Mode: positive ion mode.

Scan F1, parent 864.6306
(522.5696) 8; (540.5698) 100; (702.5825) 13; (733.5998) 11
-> The ion is C46H90NO13+. A better scan would help confirm this. Observed at 2306 s.

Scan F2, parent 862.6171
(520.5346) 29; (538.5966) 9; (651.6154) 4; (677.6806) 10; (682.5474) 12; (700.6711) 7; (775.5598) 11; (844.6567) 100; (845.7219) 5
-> Best ion formula, uncertain: C46H88NO13+. A better scan would help confirm this. Some main peaks are unassigned, so the spectrum may be mixed. Observed at 2169 s.

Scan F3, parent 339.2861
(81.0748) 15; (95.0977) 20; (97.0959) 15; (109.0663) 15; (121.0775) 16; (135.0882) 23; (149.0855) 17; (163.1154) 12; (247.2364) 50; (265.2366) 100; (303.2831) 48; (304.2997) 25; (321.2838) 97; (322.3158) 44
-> No confident formula. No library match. Observed at 2189 s.

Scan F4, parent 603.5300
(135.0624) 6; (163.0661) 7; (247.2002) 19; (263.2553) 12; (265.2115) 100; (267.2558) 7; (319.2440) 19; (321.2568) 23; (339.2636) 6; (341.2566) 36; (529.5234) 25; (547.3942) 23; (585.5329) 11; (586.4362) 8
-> Best ion formula, uncertain: C39H71O4+. Observed at 2144 s.

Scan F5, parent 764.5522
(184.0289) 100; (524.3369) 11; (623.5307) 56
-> Best ion formula, uncertain: C44H79NO7P+. Observed at 2269 s.

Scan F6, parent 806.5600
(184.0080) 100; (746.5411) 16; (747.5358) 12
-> Best ion formula, uncertain: C46H81NO8P+. A better scan would help confirm this. Observed at 2296 s.

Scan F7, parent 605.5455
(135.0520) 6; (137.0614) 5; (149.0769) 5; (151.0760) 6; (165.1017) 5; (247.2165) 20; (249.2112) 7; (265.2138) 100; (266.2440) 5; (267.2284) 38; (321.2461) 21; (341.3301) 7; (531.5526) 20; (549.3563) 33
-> Best ion formula, uncertain: C39H73O4+. Observed at 2141 s.

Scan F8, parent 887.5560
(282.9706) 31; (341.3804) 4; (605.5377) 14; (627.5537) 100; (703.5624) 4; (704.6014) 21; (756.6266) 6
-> Likely formula C45H85O13P ([M+Na]+, ion C45H85NaO13P+). A better scan would help confirm this. Observed at 2201 s.

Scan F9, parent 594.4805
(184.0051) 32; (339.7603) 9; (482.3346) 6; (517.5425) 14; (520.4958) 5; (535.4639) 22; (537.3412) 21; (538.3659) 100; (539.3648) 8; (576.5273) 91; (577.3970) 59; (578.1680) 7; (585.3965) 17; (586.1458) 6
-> The ion is C32H69NO6P+. A better scan would help confirm this. Some main peaks are unassigned, so the spectrum may be mixed. Observed at 2180 s.

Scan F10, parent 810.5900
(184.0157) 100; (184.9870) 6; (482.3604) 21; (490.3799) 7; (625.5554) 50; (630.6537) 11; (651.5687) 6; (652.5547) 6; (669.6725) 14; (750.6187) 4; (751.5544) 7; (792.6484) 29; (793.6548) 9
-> Best ion formula, uncertain: C46H85NO8P+. A better scan would help confirm this. Observed at 2137 s.

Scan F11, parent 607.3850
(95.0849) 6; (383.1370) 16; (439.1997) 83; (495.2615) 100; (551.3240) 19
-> Likely formula C38H55O4P ([M+H]+, ion C38H56O4P+). Likely class: Organic phosphoric acids and derivatives. Observed at 2332 s.
Structure candidates for C38H55O4P [M+H]+, most likely first: CC(C)(C)c1ccc(OP(=O)(Oc2ccc(C(C)(C)C)cc2C(C)(C)C)Oc2ccc(C(C)(C)C)cc2C(C)(C)C)cc1 (in silico) 0.16; (2-tert-butylphenyl) bis(2,4-ditert-butylphenyl) phosphate, CC(C)(C)c1ccc(OP(=O)(Oc2ccccc2C(C)(C)C)Oc2ccc(C(C)(C)C)cc2C(C)(C)C)c(C(C)(C)C)c1 0.04; none of these 0.80
Peak assignments: 95.0849 C7H11+; 383.1370 C22H24O4P+; 439.1997 C26H32O4P+; 495.2615 C30H40O4P+; 551.3240 C34H48O4P+ (C4H8 lost)

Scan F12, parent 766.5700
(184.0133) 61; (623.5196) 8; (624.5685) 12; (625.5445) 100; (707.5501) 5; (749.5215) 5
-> Best ion formula, uncertain: C44H81NO7P+. A better scan would help confirm this. Observed at 2236 s.
Peak assignments: 624.5685 C42H74NO2+

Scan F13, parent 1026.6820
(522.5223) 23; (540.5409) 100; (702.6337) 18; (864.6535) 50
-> Best ion formula, uncertain: C52H100NO18+. A better scan would help confirm this. Some main peaks are unassigned, so the spectrum may be mixed. Observed at 2232 s.

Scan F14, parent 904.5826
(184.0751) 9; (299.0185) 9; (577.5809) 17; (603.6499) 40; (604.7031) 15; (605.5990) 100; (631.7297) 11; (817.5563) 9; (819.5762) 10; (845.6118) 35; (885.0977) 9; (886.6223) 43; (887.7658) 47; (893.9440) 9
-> Best ion formula, uncertain: C47H87NO13P+. Observed at 2175 s.

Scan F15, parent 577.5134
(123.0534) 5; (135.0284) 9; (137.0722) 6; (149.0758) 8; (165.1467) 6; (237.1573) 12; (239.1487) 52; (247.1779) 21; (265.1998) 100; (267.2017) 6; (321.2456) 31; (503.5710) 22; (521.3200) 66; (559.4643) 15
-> Best ion formula, uncertain: C37H69O4+. A better scan would help confirm this. Observed at 2194 s.

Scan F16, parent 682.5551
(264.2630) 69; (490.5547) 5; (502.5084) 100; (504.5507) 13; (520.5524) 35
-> Reads as inorganic or metal-containing ion. Observed at 2315 s.

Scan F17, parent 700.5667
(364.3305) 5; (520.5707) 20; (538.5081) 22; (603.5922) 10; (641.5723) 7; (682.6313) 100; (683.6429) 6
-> Best ion formula, uncertain: C40H78NO8+. Some main peaks are unassigned, so the spectrum may be mixed. Observed at 2369 s.

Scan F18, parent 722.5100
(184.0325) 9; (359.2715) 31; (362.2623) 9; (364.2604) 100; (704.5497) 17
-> Best ion formula, uncertain: C41H73NO7P+. Observed at 2329 s.
Peak assignments: 359.2715 C27H35+; 364.2604 C25H34NO+

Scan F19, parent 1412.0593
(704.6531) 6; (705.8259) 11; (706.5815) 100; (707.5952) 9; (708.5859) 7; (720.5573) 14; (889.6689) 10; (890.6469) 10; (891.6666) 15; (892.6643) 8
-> Best ion formula, uncertain: C76H153N2O16P2+. Another ion of the same compound would help confirm this. Some main peaks are unassigned, so the spectrum may be mixed. Observed at 2215 s.

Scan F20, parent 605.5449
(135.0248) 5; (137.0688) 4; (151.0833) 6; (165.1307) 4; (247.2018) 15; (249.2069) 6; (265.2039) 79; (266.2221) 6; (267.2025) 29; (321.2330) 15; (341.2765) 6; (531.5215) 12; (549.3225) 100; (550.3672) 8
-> The ion is C39H73O4+. A better scan would help confirm this. Observed at 2207 s.

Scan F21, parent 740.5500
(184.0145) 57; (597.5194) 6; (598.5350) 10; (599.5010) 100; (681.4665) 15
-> Tentatively the lipid PC O-34:4 (C42H78NO7P, [M+H]+). A better scan would help confirm this. Observed at 2190 s.
Peak assignments: 184.0145 C7H7NO3P+; 597.5194 C40H69O3+; 599.5010 C39H67O4+

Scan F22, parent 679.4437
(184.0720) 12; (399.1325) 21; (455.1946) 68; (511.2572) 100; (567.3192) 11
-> Likely formula C42H63O5P ([M+H]+, ion C42H64O5P+). Likely class: Organic phosphoric acids and derivatives. Observed at 2243 s.
Peak assignments: 399.1325 C22H24O5P+; 455.1946 C26H32O5P+; 511.2572 C30H40O5P+; 567.3192 C34H48O5P+

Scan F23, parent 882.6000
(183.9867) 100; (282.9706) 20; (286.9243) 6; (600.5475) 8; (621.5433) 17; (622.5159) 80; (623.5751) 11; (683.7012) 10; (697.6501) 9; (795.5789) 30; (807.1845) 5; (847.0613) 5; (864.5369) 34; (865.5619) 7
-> Best ion formula, uncertain: C45H89NO13P+. Another ion of the same compound would help confirm this. Observed at 2188 s.

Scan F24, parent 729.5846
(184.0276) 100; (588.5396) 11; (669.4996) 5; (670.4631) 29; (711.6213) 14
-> Probably SM 36:2;O2, C41H81N2O6P, as [M+H]+. A better scan would help confirm this. Observed at 2274 s.
Peak assignments: 184.0276 C8H9O3P+•

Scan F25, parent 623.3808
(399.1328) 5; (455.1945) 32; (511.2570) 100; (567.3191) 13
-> Mass differences fit C4H8 to 567.3191. Formula candidates: C28H55N4O11+ 0.09. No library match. Observed at 2161 s.

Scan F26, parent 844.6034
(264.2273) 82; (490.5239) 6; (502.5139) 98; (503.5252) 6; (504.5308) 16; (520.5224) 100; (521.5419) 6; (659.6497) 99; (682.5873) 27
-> Best ion formula, uncertain: C46H86NO12+. A better scan would help confirm this. Observed at 2184 s.

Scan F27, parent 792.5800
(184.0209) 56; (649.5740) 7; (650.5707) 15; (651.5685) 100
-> Best ion formula, uncertain: C46H83NO7P+. A better scan would help confirm this. Observed at 2336 s.
Peak assignments: 651.5685 C44H75O3+

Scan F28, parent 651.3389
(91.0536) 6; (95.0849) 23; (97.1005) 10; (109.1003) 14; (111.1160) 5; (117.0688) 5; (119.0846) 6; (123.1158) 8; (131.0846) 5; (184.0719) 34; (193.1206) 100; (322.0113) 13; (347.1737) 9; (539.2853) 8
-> Fragments with one fitting formula: 131.0846 C10H11+, 123.1158 C9H15+, 119.0846 C9H11+, 111.1160 C8H15+, 109.1003 C8H13+, 97.1005 C7H13+, 95.0849 C7H11+, 91.0536 C7H7+. No confident formula. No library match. Observed at 2160 s.

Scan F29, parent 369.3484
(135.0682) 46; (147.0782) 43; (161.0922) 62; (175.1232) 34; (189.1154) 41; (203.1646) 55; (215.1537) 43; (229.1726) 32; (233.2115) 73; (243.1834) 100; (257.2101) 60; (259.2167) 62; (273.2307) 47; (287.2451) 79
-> The ion is C27H45+. A better scan would help confirm this. Some main peaks are unassigned, so the spectrum may be mixed. Observed at 2404 s.

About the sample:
Source: Homo sapiens
Instrument: LTQ Orbitrap Velos
Preparation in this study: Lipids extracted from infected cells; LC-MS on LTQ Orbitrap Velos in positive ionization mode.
Run details: treatment: icSARS-CoV delta ORF6 mutant infection; time: 72 h post-infection; strain: 2B4; dose: MOI 5; method: lipidomics, positive ionization, LTQ Orbitrap Velos; material: cells
Dataset: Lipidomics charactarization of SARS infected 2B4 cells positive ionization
Keywords: proteomics
